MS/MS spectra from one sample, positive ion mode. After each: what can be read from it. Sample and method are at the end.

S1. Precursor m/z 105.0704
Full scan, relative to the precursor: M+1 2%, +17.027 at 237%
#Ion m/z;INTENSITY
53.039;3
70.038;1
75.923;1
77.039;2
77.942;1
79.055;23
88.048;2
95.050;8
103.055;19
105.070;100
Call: Ion formula C8H9+; adduct and structure open. Eluted at 13.1 min.

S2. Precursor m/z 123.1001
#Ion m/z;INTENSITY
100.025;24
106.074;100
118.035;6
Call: Tentative composition C8H12N+. What was isolated is the M+1 isotope of that ion. The spectrum may be mixed. Eluted at 13.4 min.

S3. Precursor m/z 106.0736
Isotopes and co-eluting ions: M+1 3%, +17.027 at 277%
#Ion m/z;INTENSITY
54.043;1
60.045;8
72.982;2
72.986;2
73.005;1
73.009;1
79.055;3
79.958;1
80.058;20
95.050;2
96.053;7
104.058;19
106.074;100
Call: Ion formula C8H9+; adduct and structure open. What was isolated is the M+1 isotope of that ion. Eluted at 13.7 min.

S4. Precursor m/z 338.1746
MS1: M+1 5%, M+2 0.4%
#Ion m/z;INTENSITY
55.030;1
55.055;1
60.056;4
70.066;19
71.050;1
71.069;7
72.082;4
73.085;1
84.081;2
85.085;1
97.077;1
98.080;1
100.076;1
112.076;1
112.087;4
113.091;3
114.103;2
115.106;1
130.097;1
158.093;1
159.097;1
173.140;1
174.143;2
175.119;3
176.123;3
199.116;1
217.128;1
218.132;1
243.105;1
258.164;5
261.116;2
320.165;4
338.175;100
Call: Precursor loses H2O to 320.165, C6H10O5 to 176.123. Fragments with one fitting formula: 173.140 C7H17N4O+, 114.103 C5H12N3+, 112.087 C5H10N3+, 97.077 C5H9N2+, 84.081 C5H10N+, 72.082 C4H10N+, 71.050 C4H7O+, 70.066 C4H8N+. Possible markers: 70.066 (proline immonium). Eluted at 14.0 min.

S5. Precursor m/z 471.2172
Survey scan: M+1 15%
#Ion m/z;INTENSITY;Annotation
69.034;2;C4H5O+
70.066;2;C4H8N+
72.971;1;
80.050;1;C5H6N+
81.034;5;C5H5O+
82.991;1;
83.022;1;
83.081;1;
84.081;18;C5H10N+
86.913;1;
90.925;1;
98.097;8;C6H12N+
100.084;1;
107.882;1;
111.045;2;C6H7O2+
124.076;1;C7H10NO+
164.107;4;C10H14NO+
194.118;4;C11H16NO2+
212.128;7;C11H18NO3+
228.122;1;
230.138;5;C11H20NO4+
246.134;10;C11H20NO5+
272.112;2;
273.145;1;C12H21N2O5+
274.129;6;C12H20NO6+
290.124;4;C12H20NO7+
291.155;2;C12H23N2O6+
307.165;2;C16H23N2O4+
369.164;4;
373.200;1;
387.174;4;
399.172;1;
417.185;2;
435.194;6;
453.211;6;C18H33N2O11+ loss of H2O
471.219;100;C18H35N2O12+ (precursor)
Call: [M+H]+ of C18H34N2O12; a weak lead is O=C(O)C(CCCCNCC(=O)C(O)C(O)C(O)CO)NCC(=O)C(O)C(O)C(O)CO or something close to it. Confidence 0.51. Eluted at 14.1 min.
Possible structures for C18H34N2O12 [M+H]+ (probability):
O=C(O)C(CCCCNCC(=O)C(O)C(O)C(O)CO)NCC(=O)C(O)C(O)C(O)CO (0.44)
NC(CCCCNCC(=O)C(O)C(OC1OC(CO)C(O)C(O)C1O)C(O)CO)C(=O)O (0.11)
NC(CCCCNCC1(O)OCC(O)C(OC2OC(CO)C(O)C(O)C2O)C1O)C(=O)O (0.07)
something else (0.38)

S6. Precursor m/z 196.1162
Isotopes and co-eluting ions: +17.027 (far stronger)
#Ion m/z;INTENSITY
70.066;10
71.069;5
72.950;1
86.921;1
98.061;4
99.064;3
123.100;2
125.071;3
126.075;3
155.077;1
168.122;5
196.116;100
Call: Ion formula C10H15N2O2+; adduct and structure open. What was isolated is the M+1 isotope of that ion. Eluted at 14.2 min.

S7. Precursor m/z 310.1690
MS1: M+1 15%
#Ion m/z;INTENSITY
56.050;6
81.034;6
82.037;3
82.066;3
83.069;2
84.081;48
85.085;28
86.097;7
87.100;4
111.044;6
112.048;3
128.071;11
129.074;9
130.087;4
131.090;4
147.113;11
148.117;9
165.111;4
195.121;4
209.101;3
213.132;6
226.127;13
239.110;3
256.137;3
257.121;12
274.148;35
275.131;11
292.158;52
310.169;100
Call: Ion formula C12H25N2O7+; adduct and structure open. What was isolated is the M+1 isotope of that ion. Eluted at 14.5 min.

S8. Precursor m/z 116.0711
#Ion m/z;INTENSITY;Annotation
70.066;100;C4H8N+ loss of CH2O2
116.071;27;C5H10NO2+ (precursor)
Call: Tentative composition C5H10NO2+. Likely class: Carboxylic acids and derivatives. Confidence 0.82. Eluted at 15.0 min.
Possible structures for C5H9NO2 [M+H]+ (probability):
Proline, O=C(O)C1CCCN1 (0.32)
something else (0.68)

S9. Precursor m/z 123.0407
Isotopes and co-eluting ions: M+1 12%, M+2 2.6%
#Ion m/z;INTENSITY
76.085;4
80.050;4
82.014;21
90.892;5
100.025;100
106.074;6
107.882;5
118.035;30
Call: Reads as magnesium adduct ion (MgC4H7N2O+). Confidence 0.90. Eluted at 15.2 min.

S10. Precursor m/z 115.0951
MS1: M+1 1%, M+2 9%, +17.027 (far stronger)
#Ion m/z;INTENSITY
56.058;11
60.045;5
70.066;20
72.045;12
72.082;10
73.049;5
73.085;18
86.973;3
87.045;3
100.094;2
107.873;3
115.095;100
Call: Ion formula C6H12NO+; adduct and structure open. What was isolated is the M+1 isotope of that ion. Confidence 0.95. Eluted at 15.8 min.

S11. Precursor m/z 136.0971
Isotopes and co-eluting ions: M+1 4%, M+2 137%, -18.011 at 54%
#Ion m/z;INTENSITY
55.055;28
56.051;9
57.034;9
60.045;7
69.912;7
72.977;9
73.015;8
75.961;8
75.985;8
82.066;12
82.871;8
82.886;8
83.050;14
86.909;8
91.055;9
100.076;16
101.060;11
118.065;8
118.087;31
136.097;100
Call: Precursor loses H2O to 118.087, H2O + NH3 to 101.060, 2 H2O to 100.076, 3 H2O to 82.066. Fragments with one fitting formula: 118.087 C5H12NO2+, 60.045 C2H6NO+. Eluted at 16.0 min.

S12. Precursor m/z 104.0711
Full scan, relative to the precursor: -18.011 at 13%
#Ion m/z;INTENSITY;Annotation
58.066;27;C3H8N+ loss of CH2O2
58.937;13;
60.082;36;C3H10N+ loss of CO2
67.934;8;
69.035;14;C4H5O+ loss of H2O + NH3
86.061;16;C4H8NO+ loss of H2O
87.045;100;C4H7O2+ loss of NH3
87.100;11;
91.878;8;
104.071;15;C4H10NO2+ (precursor)
Call: Tentative composition C4H10NO2+. The call may need more than this one scan. Confidence 0.66. Eluted at 16.8 min.
Possible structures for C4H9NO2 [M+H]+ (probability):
gamma-Aminobutyric acid, NCCCC(=O)O (0.37)
3-Aminobutanoic acid, CC(N)CC(=O)O (0.03)
something else (0.60)

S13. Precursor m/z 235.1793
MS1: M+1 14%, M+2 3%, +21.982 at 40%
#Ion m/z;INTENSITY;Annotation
58.066;4;C3H8N+
86.097;100;C5H12N+
235.181;46;C14H23N2O+ (precursor)
Call: Likely formula C14H22N2O ([M+H]+, ion C14H23N2O+). Confidence 0.72. Eluted at 17.0 min.

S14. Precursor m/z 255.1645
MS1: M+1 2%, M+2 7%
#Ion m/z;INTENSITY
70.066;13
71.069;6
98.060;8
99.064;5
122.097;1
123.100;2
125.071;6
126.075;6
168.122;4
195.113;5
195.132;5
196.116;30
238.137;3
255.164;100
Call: Ion formula C11H20N5O2+; adduct and structure open. What was isolated is the M+1 isotope of that ion. Eluted at 17.3 min.

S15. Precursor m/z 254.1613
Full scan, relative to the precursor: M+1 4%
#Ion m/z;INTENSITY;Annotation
70.066;20;C4H8N+
98.061;11;C5H8NO+
122.097;3;C8H12N+
125.071;13;C6H9N2O+
154.074;1;
167.118;5;C9H15N2O+ loss of C2H5N3O
194.129;5;C10H16N3O+ loss of CH4N2O
195.113;30;C10H15N2O2+ loss of CH5N3
237.134;4;C11H17N4O2+ loss of NH3
254.161;100;C11H20N5O2+ (precursor)
Call: [M+H]+ of C11H19N5O2; a weak lead is Verpacamide A, NC(N)=NCCCC1NC(=O)C2CCCN2C1=O or something close to it. Confidence 0.51. Eluted at 18.3 min.
Possible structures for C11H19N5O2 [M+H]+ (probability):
Verpacamide A, NC(N)=NCCCC1NC(=O)C2CCCN2C1=O (0.38)
something else (0.62)

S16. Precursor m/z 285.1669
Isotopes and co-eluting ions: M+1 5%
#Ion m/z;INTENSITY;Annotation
70.066;12;C4H8N+
71.050;1;C4H7O+
84.045;16;C4H6NO+
98.061;4;C5H8NO+
108.081;2;C7H10N+
111.056;1;C5H7N2O+
136.076;2;C8H10NO+
138.092;2;C8H12NO+
139.050;4;C6H7N2O2+
181.097;4;C9H13N2O2+
208.107;4;C10H14N3O2+ loss of CH7N3O
209.092;13;
225.134;3;
226.119;7;C10H16N3O3+ loss of CH5N3
251.114;9;
267.156;2;C11H19N6O2+ loss of H2O
268.140;10;C11H18N5O3+ loss of NH3
285.167;100;C11H21N6O3+ (precursor)
Call: Likely formula C11H20N6O3 ([M+H]+, ion C11H21N6O3+). Confidence 0.85. Eluted at 19.4 min.
Possible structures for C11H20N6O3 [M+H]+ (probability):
N=C(N)NCCCC1NC(=O)C(CCC(N)=O)NC1=O (in silico) (0.14)
something else (0.86)

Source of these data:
Species: Homo sapiens
Mass spectrometer: Thermo Q Exactive HF hybrid Orbitrap
Clinical group: peanut allergic
Material: feces
Time: infancy
Sample: allergic infant: Allergic infant; chromatography: HILIC; SeQuant ZIC-pHILIC (150 x 2.1 mm,5um)
Study: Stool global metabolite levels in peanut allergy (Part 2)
